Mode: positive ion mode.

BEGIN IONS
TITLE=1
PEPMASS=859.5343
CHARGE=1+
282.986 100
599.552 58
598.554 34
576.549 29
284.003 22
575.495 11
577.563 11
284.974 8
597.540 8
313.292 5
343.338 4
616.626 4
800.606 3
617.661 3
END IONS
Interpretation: Tentative composition C45H80O13P+. A better scan would help confirm this. Confidence 0.73. It comes off at 905 s.

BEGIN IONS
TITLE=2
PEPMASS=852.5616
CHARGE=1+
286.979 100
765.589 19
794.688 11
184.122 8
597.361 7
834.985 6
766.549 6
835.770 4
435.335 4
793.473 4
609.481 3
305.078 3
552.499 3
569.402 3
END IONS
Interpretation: Probably PI 34:2, C43H79O13P, as [M+NH4]+. This ion alone may not settle the call. Confidence 0.74. It comes off at 906 s.

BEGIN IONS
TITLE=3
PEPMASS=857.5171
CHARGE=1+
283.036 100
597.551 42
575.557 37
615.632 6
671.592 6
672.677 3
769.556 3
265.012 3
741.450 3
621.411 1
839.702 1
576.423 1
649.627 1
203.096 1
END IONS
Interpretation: Tentative composition C43H79NaO13P+. Confidence 0.51. It comes off at 909 s.

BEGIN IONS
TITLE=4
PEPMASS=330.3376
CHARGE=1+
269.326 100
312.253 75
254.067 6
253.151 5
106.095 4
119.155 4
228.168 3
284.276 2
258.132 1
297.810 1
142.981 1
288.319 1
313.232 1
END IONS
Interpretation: Tentative composition C20H44NO2+. Some main peaks are unassigned, so the spectrum may be mixed. It comes off at 913 s.

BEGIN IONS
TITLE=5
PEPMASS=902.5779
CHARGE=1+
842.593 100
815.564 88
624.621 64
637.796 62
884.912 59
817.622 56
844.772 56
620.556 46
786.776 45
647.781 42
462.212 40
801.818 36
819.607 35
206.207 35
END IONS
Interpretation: Tentative composition C47H85NO13P+. It comes off at 916 s.

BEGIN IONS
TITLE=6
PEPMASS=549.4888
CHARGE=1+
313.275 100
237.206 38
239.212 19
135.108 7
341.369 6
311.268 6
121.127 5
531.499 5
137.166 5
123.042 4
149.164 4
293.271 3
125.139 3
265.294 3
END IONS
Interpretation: Tentative composition C35H65O4+. Confidence 0.72. It comes off at 919 s.

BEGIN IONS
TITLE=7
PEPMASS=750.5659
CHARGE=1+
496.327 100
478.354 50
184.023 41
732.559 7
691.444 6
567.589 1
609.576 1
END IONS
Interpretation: Tentative composition C40H81NO9P+. A better scan would help confirm this. Some main peaks are unassigned, so the spectrum may be mixed. It comes off at 921 s.

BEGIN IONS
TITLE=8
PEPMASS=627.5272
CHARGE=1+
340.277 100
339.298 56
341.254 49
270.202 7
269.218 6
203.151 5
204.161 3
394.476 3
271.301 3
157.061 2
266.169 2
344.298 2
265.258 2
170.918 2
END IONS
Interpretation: Tentative composition C41H69O4+. What was isolated is the M+2 isotope of that ion. It comes off at 927 s.

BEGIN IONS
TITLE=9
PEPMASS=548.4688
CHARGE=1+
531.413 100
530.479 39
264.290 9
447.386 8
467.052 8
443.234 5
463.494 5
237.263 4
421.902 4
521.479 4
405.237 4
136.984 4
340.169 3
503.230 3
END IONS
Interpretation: Tentative composition C34H62NO4+. A better scan would help confirm this. Some main peaks are unassigned, so the spectrum may be mixed. It comes off at 938 s.

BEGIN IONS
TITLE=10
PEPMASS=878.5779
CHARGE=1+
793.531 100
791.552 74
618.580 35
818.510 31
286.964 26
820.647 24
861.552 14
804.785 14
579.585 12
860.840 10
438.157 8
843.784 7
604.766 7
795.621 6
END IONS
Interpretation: Neutral losses: NH3 to 861.552. Tentative composition C45H85NO13P+. A better scan would help confirm this. It comes off at 939 s.

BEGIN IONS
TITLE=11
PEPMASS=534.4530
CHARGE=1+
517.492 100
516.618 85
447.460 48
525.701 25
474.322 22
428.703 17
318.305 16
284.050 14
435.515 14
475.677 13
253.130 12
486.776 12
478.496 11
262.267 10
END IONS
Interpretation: Tentative composition C33H60NO4+. A better scan would help confirm this. Some main peaks are unassigned, so the spectrum may be mixed. It comes off at 941 s.

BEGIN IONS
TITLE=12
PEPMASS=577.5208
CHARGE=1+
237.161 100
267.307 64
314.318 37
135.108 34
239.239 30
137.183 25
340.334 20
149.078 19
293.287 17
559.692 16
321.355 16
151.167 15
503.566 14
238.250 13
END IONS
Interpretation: Ion formula C37H69O4+; adduct and structure open. A better scan would help confirm this. Some main peaks are unassigned, so the spectrum may be mixed. It comes off at 942 s.

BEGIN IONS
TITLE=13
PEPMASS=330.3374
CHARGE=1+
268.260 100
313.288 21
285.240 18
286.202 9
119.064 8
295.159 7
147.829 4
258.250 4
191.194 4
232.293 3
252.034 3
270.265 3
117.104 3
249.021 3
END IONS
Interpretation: Tentative composition C20H44NO2+. Some main peaks are unassigned, so the spectrum may be mixed. It comes off at 943 s.

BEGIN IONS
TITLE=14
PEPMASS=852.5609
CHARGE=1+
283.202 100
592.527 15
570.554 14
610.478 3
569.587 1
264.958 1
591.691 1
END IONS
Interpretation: Tentative composition C43H83NO13P+. A better scan would help confirm this. It comes off at 944 s.

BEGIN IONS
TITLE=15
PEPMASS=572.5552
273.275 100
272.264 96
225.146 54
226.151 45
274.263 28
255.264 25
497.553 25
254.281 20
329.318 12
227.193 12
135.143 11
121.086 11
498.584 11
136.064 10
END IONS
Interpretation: By mass alone: 121.086 C5H13O3+. No confident formula. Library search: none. It comes off at 949 s.

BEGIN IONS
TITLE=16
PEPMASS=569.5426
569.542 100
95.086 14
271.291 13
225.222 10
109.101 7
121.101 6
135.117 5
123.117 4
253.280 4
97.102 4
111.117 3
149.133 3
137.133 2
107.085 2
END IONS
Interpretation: By mass alone: 135.117 C10H15+, 123.117 C9H15+, 121.101 C9H13+, 109.101 C8H13+, 95.086 C7H11+. No confident formula. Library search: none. It comes off at 953 s.

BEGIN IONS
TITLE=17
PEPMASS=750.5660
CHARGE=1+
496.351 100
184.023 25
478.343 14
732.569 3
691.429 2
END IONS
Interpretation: Tentative composition C40H81NO9P+. A better scan would help confirm this. It comes off at 956 s.

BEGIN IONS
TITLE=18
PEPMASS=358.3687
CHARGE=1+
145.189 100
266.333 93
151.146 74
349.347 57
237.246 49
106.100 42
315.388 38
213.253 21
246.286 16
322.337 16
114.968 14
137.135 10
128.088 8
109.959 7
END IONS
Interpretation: Tentative composition C22H48NO2+. It comes off at 957 s.

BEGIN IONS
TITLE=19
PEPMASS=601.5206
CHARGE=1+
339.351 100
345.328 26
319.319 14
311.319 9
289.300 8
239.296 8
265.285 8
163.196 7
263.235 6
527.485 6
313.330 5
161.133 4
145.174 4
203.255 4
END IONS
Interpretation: Assigned ions: 527.485 C36H63O2+, 161.133 C12H17+. Tentative composition C39H69O4+. Some main peaks are unassigned, so the spectrum may be mixed. It comes off at 958 s.

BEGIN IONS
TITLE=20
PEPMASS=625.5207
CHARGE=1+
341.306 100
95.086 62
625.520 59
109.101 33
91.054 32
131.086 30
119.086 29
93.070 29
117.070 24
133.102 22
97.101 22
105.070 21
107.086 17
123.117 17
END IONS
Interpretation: Tentative composition C41H69O4+. It comes off at 958 s.

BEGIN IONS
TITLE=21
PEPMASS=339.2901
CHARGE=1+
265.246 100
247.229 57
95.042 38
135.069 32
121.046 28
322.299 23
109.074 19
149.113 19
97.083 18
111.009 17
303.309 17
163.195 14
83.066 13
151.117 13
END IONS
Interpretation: Tentative composition C21H39O3+. A better scan would help confirm this. Some main peaks are unassigned, so the spectrum may be mixed. It comes off at 959 s.

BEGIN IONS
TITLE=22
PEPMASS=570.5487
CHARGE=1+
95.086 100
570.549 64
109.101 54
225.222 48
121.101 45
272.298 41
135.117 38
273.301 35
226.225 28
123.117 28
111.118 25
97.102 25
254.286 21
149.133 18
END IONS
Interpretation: By mass alone: 135.117 C10H15+, 123.117 C9H15+, 121.101 C9H13+, 109.101 C8H13+, 95.086 C7H11+. Candidate ion formulas, none certain: C35H72NO4+, score 0.11. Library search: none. It comes off at 959 s.

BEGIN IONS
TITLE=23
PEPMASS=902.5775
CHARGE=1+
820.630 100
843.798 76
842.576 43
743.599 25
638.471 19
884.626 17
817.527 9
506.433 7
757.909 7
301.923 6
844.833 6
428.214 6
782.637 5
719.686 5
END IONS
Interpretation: Tentative composition C47H85NO13P+. Some main peaks are unassigned, so the spectrum may be mixed. It comes off at 961 s.

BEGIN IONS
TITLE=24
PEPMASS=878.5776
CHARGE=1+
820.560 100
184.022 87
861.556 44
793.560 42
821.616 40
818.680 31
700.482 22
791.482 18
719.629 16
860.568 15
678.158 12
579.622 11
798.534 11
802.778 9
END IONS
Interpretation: Neutral losses: H2O to 860.568. Tentative composition C45H85NO13P+. A better scan would help confirm this. It comes off at 963 s.

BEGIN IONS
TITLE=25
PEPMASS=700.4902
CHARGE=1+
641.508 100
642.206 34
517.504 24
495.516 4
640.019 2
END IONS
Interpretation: Ion formula C36H72NNaO8P+; adduct and structure open. A better scan would help confirm this. Some main peaks are unassigned, so the spectrum may be mixed. It comes off at 966 s.

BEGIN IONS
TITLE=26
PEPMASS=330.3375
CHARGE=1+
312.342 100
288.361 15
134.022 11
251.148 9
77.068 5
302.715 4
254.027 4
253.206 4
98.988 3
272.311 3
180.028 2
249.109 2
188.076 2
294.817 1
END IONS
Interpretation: Tentative composition C20H44NO2+. Some main peaks are unassigned, so the spectrum may be mixed. It comes off at 972 s.

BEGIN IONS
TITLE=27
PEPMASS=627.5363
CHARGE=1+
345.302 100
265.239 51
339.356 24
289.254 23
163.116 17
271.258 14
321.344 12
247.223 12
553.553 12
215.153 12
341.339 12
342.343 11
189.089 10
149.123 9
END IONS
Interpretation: Tentative composition C41H71O4+. Some main peaks are unassigned, so the spectrum may be mixed. It comes off at 975 s.

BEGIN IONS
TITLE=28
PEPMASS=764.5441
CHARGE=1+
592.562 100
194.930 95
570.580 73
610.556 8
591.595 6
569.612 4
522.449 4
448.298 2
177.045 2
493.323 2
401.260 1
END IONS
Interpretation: Tentative composition C40H79NO10P+. A better scan would help confirm this. It comes off at 978 s.

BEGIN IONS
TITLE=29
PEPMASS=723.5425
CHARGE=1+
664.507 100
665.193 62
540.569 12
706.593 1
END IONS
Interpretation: [M+Na]+ of SM 34:2;O2, C39H77N2O6P. A better scan would help confirm this. Confidence 0.92. It comes off at 990 s.

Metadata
Organism: Homo sapiens
Acquired on: LTQ Orbitrap Velos
Treatment: viral protein M plasmid
Material: cells
Time: 48 h
Strain: HEK293T
Title: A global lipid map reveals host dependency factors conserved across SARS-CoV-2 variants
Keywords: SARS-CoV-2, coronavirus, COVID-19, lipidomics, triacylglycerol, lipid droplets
